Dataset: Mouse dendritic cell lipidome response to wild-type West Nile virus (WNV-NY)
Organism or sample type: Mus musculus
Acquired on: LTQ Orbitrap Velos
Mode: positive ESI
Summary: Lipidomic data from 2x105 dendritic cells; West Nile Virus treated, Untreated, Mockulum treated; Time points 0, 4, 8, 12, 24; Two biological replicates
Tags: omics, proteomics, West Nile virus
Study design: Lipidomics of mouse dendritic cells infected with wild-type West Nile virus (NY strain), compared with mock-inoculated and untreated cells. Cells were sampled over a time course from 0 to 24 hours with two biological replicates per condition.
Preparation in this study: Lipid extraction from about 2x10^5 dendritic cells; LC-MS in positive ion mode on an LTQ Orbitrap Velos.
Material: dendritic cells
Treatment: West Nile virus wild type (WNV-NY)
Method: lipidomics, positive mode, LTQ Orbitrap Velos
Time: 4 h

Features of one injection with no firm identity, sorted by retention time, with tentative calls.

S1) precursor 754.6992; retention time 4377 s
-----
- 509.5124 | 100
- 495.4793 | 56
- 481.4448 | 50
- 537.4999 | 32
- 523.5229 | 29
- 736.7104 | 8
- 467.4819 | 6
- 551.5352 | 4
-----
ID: Best ion formula, uncertain: C46H92NO6+.

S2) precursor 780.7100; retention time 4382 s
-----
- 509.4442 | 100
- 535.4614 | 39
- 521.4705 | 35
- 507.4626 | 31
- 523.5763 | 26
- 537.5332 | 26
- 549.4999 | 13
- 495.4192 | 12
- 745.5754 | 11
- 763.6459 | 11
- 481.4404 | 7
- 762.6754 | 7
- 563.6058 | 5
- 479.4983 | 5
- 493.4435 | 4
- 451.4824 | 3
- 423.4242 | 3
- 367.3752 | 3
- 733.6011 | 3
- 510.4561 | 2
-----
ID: Composition C48H94NO6+; not identified further. This scan alone may not settle the call.

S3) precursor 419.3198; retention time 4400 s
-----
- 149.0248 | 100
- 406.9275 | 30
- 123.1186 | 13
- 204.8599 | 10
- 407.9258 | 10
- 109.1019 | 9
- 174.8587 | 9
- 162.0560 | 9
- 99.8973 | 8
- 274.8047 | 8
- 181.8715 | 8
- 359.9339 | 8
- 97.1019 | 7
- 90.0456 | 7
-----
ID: Best ion formula, uncertain: C26H43O4+. Likely class: Benzene and substituted derivatives.
Assigned peaks: 97.1019 = C7H13+; 109.1019 = C8H13+; 123.1186 = C9H15+; 149.0248 = C8H5O3+

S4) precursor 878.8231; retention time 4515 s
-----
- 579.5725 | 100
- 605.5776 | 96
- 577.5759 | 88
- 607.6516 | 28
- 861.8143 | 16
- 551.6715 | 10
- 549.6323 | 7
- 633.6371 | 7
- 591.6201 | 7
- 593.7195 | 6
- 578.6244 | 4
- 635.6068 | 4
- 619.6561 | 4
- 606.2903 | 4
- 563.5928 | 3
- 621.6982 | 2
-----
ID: Best ion formula, uncertain: C55H108NO6+.

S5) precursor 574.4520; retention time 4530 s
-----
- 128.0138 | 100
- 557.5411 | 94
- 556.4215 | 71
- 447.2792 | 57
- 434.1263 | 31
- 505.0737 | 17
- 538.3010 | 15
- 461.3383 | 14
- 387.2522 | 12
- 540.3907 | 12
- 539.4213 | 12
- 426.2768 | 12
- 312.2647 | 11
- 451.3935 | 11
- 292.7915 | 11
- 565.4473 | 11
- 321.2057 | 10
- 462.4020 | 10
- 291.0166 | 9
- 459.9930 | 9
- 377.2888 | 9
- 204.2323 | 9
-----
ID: Best ion formula, uncertain: C35H60NO5+.

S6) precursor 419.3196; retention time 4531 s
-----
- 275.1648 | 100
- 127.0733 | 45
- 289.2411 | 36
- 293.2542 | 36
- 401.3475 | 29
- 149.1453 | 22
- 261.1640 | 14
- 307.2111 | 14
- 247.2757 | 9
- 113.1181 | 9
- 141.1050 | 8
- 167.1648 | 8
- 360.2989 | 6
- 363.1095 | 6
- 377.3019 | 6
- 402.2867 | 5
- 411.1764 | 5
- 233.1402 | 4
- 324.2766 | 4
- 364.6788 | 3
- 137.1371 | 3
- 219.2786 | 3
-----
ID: Best ion formula, uncertain: C26H43O4+. Some main peaks are unassigned, so the spectrum may be mixed.

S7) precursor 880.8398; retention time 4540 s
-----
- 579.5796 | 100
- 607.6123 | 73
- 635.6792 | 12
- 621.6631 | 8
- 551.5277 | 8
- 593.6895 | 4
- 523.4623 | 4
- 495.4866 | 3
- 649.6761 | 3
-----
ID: Likely formula C55H106O6 ([M+NH4]+, ion C55H110NO6+). Likely class: Glycerolipids. This scan alone may not settle the call.
Assigned peaks: 579.5796 = C38H75O3+; 621.6631 = C42H85O2+; 635.6792 = C43H87O2+

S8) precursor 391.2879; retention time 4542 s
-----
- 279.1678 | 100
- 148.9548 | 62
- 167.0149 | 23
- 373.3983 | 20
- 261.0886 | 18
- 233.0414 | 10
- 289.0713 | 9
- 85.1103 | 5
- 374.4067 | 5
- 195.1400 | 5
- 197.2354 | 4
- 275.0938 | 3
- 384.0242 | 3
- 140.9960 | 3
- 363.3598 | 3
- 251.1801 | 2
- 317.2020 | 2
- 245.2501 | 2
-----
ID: Best ion formula, uncertain: C24H39O4+. Some main peaks are unassigned, so the spectrum may be mixed.

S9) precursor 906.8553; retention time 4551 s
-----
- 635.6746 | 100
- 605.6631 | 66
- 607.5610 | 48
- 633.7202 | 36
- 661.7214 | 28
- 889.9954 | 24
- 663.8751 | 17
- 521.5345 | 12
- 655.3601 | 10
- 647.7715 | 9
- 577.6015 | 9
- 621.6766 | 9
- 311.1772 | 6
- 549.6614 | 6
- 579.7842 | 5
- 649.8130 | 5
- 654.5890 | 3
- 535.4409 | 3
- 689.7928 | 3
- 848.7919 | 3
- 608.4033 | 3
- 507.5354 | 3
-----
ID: Best ion formula, uncertain: C57H112NO6+.
Assigned peaks: 521.5345 = C35H69O2+; 605.6631 = C42H85O+; 635.6746 = C43H87O2+

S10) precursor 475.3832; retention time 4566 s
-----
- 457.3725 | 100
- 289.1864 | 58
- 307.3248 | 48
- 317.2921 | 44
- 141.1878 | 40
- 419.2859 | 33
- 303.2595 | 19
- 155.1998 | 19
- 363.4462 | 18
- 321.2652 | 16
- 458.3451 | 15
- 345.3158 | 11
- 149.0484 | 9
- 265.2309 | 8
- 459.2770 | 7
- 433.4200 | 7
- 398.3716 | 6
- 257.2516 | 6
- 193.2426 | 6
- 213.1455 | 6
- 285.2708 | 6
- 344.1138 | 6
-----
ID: Best ion formula, uncertain: C30H51O4+. Some main peaks are unassigned, so the spectrum may be mixed.

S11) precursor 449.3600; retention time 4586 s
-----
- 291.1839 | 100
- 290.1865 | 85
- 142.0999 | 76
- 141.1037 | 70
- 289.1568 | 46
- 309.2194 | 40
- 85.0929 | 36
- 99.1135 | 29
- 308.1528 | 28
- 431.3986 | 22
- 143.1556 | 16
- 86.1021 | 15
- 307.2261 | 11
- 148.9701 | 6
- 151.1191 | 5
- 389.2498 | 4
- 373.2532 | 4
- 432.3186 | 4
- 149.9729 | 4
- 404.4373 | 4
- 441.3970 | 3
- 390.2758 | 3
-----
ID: Small ions: 143.1556 C8H19N2+, 141.1037 C7H13N2O+.

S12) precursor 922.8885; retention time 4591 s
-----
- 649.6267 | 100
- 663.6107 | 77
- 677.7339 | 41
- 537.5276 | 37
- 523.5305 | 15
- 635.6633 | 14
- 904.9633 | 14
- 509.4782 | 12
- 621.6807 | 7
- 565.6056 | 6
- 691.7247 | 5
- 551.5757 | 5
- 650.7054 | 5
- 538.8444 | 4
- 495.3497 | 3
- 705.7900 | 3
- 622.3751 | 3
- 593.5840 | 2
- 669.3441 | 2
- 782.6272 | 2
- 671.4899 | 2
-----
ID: Best ion formula, uncertain: C58H116NO6+.

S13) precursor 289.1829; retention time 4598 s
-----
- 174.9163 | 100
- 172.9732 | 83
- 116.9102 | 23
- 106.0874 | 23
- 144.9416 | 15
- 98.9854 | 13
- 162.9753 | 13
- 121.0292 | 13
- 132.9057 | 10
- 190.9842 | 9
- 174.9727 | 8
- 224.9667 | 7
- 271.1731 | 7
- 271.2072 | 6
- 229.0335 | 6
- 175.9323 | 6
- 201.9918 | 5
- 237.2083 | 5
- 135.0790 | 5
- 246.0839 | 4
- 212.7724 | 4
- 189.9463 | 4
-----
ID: Best ion formula, uncertain: C18H25O3+. The call may need more than this one scan.

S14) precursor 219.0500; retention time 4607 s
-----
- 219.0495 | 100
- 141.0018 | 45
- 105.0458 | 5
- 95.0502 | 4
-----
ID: Likely Diphenylsulfone, O=S(=O)(c1ccccc1)c1ccccc1 or a close isomer (C12H10O2S, [M+H]+). Likely class: Benzene and substituted derivatives.
Ranked candidates for C12H10O2S [M+H]+: Diphenylsulfone, O=S(=O)(c1ccccc1)c1ccccc1: 46%; none of these: 54%
Assigned peaks: 95.0502 = C6H7O+; 141.0018 = C6H5O2S+; 219.0495 = precursor

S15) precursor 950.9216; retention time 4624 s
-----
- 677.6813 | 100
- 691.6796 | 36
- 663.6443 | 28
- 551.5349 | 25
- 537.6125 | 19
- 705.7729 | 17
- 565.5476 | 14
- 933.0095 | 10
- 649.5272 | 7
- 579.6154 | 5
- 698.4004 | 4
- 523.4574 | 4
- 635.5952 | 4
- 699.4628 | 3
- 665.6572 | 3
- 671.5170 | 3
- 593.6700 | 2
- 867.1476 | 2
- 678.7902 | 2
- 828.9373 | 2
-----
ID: Best ion formula, uncertain: C60H120NO6+.

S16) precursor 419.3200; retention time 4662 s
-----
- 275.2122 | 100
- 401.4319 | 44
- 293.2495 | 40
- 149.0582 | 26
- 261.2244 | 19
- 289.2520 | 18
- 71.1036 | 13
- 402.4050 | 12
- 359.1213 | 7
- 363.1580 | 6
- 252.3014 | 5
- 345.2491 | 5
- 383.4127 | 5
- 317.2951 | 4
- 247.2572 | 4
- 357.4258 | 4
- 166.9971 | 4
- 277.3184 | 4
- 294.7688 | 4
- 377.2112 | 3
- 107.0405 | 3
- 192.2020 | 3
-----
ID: Best ion formula, uncertain: C26H43O4+. Some main peaks are unassigned, so the spectrum may be mixed.

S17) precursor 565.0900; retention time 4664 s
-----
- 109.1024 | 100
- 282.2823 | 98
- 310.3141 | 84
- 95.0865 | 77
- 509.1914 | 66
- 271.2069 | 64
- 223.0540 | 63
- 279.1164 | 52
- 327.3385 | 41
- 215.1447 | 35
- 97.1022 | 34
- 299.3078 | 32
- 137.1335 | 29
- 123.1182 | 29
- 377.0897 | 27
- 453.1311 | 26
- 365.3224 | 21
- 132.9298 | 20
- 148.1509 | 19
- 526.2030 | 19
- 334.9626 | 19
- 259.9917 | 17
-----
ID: Small ions: 137.1335 C10H17+, 123.1182 C9H15+, 109.1024 C8H13+, 97.1022 C7H13+, 95.0865 C7H11+.

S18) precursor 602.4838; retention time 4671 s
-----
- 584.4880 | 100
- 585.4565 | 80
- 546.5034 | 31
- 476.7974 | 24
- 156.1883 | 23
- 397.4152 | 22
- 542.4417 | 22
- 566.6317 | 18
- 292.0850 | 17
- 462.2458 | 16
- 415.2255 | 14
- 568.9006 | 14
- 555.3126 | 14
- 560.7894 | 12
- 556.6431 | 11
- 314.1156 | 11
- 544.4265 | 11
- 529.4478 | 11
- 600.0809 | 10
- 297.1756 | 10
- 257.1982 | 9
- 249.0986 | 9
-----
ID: Best ion formula, uncertain: C37H64NO5+.

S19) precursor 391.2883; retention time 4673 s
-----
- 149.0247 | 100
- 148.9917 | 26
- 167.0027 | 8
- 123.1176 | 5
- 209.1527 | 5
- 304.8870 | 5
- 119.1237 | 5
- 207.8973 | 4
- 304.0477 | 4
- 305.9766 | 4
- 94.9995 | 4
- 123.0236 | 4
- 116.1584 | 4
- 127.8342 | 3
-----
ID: Best ion formula, uncertain: C24H39O4+.
Ranked candidates for C24H38O4 [M+H]+: Dioctyl Phthalate, CCCCCCCCOC(=O)c1ccccc1C(=O)OCCCCCCCC: 7%; Diisooctyl phthalate, CC(C)CCCCCOC(=O)c1ccccc1C(=O)OCCCCCC(C)C: 7%; Di-n-2-propylpentylphthalate, CCCC(CCC)COC(=O)c1ccccc1C(=O)OCC(CCC)CCC: 5%; none of these: 81%
Assigned peaks: 123.1176 = C9H15+; 149.0247 = C8H5O3+

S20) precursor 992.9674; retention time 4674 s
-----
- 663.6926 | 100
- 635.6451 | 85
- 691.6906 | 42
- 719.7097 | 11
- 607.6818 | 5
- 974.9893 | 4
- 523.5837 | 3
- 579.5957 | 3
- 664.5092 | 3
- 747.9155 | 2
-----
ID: Best ion formula, uncertain: C63H126NO6+.
Assigned peaks: 607.6818 = C42H87O+

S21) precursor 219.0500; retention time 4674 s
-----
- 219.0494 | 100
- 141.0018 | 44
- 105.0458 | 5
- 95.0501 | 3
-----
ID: Likely Diphenylsulfone, O=S(=O)(c1ccccc1)c1ccccc1 or a close isomer (C12H10O2S, [M+H]+). Likely class: Benzene and substituted derivatives.
Ranked candidates for C12H10O2S [M+H]+: Diphenylsulfone, O=S(=O)(c1ccccc1)c1ccccc1: 46%; none of these: 54%
Assigned peaks: 95.0501 = C6H7O+; 141.0018 = C6H5O2S+; 219.0494 = precursor

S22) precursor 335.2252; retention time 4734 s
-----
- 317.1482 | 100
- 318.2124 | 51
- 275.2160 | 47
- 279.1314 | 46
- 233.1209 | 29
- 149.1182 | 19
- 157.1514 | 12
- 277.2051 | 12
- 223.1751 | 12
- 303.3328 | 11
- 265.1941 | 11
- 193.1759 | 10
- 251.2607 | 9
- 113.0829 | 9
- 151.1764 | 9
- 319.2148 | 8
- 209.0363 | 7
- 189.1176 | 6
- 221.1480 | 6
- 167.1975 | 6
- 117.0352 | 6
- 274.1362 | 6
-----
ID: Best ion formula, uncertain: C20H31O4+. Some main peaks are unassigned, so the spectrum may be mixed.
